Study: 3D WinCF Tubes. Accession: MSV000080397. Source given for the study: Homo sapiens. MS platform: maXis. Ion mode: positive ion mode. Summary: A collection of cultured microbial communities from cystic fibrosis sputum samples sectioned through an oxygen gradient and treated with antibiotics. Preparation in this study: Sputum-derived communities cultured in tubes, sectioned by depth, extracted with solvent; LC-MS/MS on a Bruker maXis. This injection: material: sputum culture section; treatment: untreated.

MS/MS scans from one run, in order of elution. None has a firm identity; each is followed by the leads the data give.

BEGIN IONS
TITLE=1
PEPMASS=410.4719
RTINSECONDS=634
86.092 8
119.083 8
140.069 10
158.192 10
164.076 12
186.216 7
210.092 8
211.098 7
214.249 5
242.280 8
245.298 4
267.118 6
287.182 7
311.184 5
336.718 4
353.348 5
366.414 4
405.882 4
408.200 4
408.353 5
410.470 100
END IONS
Best ion formula, uncertain: C28H60N+. A better scan would help confirm this.

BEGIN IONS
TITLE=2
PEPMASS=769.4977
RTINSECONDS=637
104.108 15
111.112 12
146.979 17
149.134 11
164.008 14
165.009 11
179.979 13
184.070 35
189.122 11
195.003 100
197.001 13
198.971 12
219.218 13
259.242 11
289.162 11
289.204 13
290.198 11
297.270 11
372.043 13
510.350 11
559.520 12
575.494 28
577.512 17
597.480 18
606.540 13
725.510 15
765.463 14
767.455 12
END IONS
Precursor loses CO2 to 725.510. Fragments with one fitting formula: 104.108 C5H14NO+. Possible markers: 104.108 (choline).

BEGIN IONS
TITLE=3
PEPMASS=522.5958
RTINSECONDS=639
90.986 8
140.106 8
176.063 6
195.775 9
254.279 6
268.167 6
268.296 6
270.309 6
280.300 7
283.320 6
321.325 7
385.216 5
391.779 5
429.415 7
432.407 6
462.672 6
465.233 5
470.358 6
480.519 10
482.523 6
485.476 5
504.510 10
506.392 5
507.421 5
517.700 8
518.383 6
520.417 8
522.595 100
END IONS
Best ion formula, uncertain: C36H76N+.

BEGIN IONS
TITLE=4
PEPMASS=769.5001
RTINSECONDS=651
83.084 6 C6H11+
164.008 10
184.073 9
195.003 61 C3H9NaO6P+
206.000 6
210.117 6
233.024 9
236.080 6
265.257 8
286.179 32
287.186 10
288.196 100
289.199 43
290.174 15
400.238 6
441.242 6
443.243 6
480.510 6
480.517 6
575.505 8 C37H67O4+
576.504 11
577.506 8
641.509 16
642.509 6
643.518 6
711.534 6
726.501 11
769.494 18 C40H75NaO10P+ (precursor)
END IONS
Best ion formula, uncertain: C40H75NaO10P+.

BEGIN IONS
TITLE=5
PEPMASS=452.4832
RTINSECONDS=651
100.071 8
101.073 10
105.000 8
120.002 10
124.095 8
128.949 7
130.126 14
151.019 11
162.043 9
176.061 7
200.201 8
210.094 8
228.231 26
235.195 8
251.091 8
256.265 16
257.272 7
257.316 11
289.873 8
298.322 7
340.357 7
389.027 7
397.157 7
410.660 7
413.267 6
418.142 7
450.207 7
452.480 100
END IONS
Best ion formula, uncertain: C30H62NO+.

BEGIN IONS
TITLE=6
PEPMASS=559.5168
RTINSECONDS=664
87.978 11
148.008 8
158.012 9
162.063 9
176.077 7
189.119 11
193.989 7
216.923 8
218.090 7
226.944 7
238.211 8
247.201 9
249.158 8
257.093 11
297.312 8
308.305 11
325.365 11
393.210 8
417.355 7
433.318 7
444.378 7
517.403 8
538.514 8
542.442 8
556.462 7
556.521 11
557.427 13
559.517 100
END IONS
Best ion formula, uncertain: C34H68N2NaO2+. Another ion of the same compound would help confirm this.

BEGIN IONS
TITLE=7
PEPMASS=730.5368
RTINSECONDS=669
111.119 14
120.966 10
165.117 11
174.118 9
184.076 12 C12H10NO+
252.268 11 C17H34N+
264.268 48 C18H34N+
276.166 20
280.264 9 C18H34NO+
292.268 10
295.133 10 C19H19O3+
297.093 10
391.286 9
466.308 9
502.484 10 C30H64NO4+
521.516 16
532.509 10 C35H66NO2+
534.519 13
550.523 13
585.496 16 C35H70O4P+
589.519 100 C38H69O4+
589.642 10
590.520 50
591.521 12
661.649 10
668.591 14
728.634 9
730.530 17 C40H77NO8P+ (precursor)
END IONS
Best ion formula, uncertain: C40H77NO8P+. Class: Glycerophospholipids. (p = 0.85)

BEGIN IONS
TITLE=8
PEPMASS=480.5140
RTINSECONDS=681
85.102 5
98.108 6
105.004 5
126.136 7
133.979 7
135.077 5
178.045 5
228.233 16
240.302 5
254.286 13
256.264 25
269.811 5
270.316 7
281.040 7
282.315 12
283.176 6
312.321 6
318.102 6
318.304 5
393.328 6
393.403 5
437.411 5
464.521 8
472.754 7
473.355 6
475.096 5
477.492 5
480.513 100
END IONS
Best ion formula, uncertain: C32H66NO+.

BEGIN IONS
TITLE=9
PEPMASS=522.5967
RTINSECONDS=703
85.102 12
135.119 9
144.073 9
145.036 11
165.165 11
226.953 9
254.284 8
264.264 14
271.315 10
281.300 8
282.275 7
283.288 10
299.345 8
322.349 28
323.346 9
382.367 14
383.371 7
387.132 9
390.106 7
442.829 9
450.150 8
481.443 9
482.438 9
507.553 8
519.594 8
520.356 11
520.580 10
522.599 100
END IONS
Best ion formula, uncertain: C36H76N+.

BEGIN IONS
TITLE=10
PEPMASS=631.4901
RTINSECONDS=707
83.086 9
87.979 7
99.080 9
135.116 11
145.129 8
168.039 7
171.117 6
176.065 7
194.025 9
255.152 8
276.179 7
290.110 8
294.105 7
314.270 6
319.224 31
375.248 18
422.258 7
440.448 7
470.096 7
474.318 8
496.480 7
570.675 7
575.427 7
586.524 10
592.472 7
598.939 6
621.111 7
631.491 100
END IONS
Best ion formula, uncertain: C39H67O6+. A better scan would help confirm this.

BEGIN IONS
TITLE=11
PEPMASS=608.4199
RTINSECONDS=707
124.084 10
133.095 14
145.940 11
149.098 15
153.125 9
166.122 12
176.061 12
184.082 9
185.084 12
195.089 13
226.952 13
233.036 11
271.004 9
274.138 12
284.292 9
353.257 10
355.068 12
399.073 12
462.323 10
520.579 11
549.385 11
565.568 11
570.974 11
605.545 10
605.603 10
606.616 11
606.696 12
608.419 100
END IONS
Best ion formula, uncertain: C38H55N3NaO2+. Another ion of the same compound would help confirm this.

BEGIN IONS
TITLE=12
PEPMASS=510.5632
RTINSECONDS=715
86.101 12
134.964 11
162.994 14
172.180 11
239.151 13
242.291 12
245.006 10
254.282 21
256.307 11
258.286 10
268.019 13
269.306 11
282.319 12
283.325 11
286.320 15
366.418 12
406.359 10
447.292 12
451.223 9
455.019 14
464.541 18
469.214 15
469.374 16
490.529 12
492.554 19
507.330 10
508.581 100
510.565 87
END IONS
Precursor loses H2O to 492.554. Fragments with one fitting formula: 172.180 C9H22N3+.

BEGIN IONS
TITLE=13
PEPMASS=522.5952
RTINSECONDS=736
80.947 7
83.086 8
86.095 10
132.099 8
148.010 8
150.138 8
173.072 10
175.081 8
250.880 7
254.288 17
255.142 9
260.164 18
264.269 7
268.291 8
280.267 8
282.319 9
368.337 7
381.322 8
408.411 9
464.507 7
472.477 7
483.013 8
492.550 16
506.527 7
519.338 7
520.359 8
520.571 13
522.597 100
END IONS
Best ion formula, uncertain: C36H76N+. A better scan would help confirm this.

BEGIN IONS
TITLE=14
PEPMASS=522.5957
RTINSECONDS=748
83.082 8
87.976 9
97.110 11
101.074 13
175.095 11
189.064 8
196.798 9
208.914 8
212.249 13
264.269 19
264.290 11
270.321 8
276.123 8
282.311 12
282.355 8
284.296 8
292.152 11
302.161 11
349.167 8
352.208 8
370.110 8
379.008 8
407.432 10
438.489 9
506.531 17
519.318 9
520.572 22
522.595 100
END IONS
Best ion formula, uncertain: C36H76N+.

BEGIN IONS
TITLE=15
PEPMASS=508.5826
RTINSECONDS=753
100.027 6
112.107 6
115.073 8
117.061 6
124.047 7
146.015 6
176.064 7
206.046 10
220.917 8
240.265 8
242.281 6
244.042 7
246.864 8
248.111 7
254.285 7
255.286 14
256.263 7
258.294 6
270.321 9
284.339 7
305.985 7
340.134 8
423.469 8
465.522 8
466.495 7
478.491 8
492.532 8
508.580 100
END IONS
Best ion formula, uncertain: C35H74N+. A better scan would help confirm this.

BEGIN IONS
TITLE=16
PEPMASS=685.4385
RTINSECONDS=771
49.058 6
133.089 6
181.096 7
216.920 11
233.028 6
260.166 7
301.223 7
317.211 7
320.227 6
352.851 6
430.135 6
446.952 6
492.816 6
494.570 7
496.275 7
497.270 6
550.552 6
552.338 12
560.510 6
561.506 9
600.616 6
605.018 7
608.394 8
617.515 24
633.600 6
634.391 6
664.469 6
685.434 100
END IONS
The ion is C42H63NaO4P+. Another ion of the same compound would help confirm this.

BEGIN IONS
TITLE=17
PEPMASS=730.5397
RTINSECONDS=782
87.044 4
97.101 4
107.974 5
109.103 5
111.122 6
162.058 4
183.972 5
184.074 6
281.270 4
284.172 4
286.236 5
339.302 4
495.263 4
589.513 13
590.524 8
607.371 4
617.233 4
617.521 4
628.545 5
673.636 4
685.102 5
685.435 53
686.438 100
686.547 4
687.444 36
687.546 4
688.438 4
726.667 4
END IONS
Best ion formula, uncertain: C40H77NO8P+. Some main peaks are unassigned, so the spectrum may be mixed.

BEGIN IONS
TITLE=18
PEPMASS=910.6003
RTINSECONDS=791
101.071 4
124.088 10
125.094 5
127.040 5 C6H7O3+
162.076 43 C6H12NO4+
164.002 4
189.195 4
247.164 10
248.171 4
265.259 8
283.024 7
286.991 5
313.273 14 C19H37O3+
334.093 7 C16H16NO7+
339.290 7 C21H39O3+
355.986 4
356.065 7
428.424 4 C30H54N+
575.507 8
577.519 100 C37H69O4+
578.518 41
579.535 7 C37H71O4+
740.511 8
762.512 4
774.496 5
839.654 4
908.567 5
910.599 13 C46H89NO14P+ (precursor)
END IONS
Best ion formula, uncertain: C46H89NO14P+. (p = 0.57).
Chance of each structure for C46H88NO14P [M+H]+: CCCCCCC=CCCCCCCCCCC(=O)OCC(COP(=O)(O)OCC(CO)OC1OC(CO)C(O)C(O)C1N)OC(=O)CCCCCCCCCCCCCCC 0.20; other 0.80
